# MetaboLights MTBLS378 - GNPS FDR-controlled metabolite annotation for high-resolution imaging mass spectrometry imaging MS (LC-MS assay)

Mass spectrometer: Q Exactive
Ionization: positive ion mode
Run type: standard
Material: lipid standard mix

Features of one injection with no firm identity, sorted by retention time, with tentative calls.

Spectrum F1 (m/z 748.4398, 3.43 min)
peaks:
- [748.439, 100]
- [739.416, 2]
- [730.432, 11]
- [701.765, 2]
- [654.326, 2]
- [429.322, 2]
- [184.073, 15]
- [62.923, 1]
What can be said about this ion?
Formula candidates: C42H63NNaO9+, score 0.33; C37H67NO12P+, score 0.20.

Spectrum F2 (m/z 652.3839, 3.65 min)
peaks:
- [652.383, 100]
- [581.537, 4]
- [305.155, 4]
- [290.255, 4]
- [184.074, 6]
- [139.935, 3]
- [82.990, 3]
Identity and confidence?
Tentative composition C31H59NO11P+.
Peak formulas, by exact mass: 82.990 H4O3P+ | 305.155 C21H21O2+ | 652.383 C31H59NO11P+ (precursor)

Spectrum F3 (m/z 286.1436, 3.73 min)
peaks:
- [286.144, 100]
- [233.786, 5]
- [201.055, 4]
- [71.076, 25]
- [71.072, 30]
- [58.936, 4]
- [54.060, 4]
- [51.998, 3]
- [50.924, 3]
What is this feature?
Tentative composition C17H20NO3+. This scan alone may not settle the call.
